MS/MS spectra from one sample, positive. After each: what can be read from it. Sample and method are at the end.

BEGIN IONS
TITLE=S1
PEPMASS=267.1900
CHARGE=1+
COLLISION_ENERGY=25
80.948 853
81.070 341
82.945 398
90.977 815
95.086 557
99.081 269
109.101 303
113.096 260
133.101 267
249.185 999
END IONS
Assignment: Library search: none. Formula: undetermined. By mass alone: 109.101 C8H13+, 95.086 C7H11+, 81.070 C6H9+. Observed at 20.6 min.

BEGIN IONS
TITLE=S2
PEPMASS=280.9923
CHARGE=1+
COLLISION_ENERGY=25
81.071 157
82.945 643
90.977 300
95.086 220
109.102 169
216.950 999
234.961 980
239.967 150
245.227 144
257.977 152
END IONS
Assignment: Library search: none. Formula: undetermined. The spectrum may be mixed. Observed at 22.4 min.

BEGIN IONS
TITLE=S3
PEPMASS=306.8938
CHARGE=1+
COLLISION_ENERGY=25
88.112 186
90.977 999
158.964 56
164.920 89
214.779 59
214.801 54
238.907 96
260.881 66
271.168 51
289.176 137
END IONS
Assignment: Likely inorganic or metal-containing ion. Estimated probability 0.80. Observed at 22.8 min.

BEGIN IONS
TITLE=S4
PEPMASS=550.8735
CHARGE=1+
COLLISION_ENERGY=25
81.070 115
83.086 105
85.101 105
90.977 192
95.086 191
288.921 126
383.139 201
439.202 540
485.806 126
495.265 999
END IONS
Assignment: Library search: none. Formula: undetermined. By mass alone: 95.086 C7H11+, 85.101 C6H13+, 81.070 C6H9+. Observed at 23.9 min.

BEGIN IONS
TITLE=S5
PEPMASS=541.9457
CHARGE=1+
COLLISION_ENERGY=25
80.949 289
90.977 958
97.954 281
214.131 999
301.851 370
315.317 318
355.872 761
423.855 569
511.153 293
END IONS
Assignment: Likely inorganic or metal-containing ion. Estimated probability 0.65. Observed at 23.4 min.

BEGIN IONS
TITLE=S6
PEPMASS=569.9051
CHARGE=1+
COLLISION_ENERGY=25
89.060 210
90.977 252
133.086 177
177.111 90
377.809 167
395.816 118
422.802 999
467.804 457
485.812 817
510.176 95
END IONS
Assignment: Likely inorganic or metal-containing ion. Estimated probability 0.80. Observed at 21.7 min.

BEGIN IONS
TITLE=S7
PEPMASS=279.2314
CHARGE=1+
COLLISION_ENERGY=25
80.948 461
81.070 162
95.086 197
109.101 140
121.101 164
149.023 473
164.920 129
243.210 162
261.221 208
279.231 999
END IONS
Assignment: The ion is C18H31O2+. Class: Fatty Acyls. Estimated probability 1.00. Observed at 22.4 min.

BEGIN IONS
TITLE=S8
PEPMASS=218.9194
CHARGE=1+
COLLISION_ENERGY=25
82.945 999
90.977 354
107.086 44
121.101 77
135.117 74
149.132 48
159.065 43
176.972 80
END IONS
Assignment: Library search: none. Formula: undetermined. Observed at 21.0 min.

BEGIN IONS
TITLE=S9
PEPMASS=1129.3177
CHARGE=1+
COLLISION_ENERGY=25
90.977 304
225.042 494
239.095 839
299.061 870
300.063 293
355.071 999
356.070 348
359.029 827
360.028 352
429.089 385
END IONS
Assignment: Likely siloxane background ion. Estimated probability 0.95. Observed at 23.8 min.

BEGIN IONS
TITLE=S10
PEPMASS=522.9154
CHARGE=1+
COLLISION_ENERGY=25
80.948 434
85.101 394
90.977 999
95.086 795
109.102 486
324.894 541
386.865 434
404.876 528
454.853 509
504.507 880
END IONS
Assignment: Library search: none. Formula: undetermined. By mass alone: 109.102 C8H13+, 95.086 C7H11+, 85.101 C6H13+. Observed at 23.4 min.

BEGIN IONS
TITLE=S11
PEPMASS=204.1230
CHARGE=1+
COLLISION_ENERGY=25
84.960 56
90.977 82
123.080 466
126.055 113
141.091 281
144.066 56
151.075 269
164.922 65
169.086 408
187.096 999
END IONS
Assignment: C9H18NO4+; most likely C9H14O4 as [M+NH4]+. No structure assigned. Estimated probability 0.86. Observed at 21.7 min.

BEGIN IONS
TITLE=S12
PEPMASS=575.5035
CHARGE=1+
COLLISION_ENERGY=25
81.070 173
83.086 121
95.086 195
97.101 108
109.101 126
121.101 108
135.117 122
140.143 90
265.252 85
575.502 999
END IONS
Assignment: Ion formula probably C37H67O4+. Estimated probability 0.54. Observed at 21.2 min.

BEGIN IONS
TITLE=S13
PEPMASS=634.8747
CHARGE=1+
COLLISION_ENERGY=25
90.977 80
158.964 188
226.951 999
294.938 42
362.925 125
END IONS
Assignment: Likely inorganic or metal-containing ion. Estimated probability 0.80. Observed at 21.3 min.

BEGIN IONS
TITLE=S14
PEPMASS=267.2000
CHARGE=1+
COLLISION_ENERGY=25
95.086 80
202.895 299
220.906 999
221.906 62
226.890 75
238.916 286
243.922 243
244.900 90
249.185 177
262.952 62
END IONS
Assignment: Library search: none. Formula: undetermined. Observed at 22.6 min.

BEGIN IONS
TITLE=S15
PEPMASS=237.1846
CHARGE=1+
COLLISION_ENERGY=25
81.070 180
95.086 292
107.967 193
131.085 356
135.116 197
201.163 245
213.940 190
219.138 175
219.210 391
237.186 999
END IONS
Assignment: The ion is C15H25O2+. Estimated probability 1.00. Observed at 23.6 min.

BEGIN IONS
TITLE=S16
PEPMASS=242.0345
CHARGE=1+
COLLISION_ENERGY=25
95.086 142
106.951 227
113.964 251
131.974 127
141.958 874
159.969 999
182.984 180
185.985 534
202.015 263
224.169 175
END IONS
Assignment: Likely inorganic or metal-containing ion. Estimated probability 0.80. The spectrum may be mixed. Observed at 21.6 min.

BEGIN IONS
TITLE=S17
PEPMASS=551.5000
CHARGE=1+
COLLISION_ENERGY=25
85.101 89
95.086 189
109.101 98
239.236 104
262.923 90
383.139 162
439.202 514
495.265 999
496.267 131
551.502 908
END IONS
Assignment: Ion formula probably C35H67O4+. Much of the strong signal is not assigned to this ion. Observed at 21.6 min.

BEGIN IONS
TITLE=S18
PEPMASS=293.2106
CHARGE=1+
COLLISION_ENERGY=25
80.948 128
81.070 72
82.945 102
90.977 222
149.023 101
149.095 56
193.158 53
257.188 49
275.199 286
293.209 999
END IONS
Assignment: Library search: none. Formula: undetermined. By mass alone: 81.070 C6H9+. Observed at 21.1 min.

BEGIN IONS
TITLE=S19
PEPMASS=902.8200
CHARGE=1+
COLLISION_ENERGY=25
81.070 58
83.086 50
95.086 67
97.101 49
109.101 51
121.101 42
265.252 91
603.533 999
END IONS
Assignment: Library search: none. Formula: undetermined. By mass alone: 109.101 C8H13+, 95.086 C7H11+, 81.070 C6H9+. Observed at 20.3 min.

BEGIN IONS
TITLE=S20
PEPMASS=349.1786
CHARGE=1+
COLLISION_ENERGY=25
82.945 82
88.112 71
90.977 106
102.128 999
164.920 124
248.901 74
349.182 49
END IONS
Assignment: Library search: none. Tentative formulas, best first: C15H29N2O5S+ (score 0.15, explains 38%). By mass alone: 102.128 C6H16N+, 88.112 C5H14N+. Observed at 21.9 min.

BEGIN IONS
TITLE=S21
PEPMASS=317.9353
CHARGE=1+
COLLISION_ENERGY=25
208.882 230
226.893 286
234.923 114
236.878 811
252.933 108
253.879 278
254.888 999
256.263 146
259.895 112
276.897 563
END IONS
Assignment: Likely inorganic or metal-containing ion. Estimated probability 0.80. Observed at 22.5 min.

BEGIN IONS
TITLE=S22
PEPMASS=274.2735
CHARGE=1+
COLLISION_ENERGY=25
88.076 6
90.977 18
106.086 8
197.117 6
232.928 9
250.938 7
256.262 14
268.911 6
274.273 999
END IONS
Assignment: The ion is C16H36NO2+. Observed at 24.0 min.

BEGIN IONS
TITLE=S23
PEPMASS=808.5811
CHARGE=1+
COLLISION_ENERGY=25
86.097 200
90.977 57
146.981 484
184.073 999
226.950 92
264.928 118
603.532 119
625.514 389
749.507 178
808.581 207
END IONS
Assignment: Ion formula probably C44H84NNaO8P+. Class: Glycerophospholipids. Estimated probability 0.77. Observed at 21.4 min.

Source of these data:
Source: Homo sapiens
Mass spectrometer: ABI Sciex 6600 TripleTOF
Genotype: circLARP2 knockout
Strain: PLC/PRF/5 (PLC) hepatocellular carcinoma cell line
Material: Cultured cells
Sample: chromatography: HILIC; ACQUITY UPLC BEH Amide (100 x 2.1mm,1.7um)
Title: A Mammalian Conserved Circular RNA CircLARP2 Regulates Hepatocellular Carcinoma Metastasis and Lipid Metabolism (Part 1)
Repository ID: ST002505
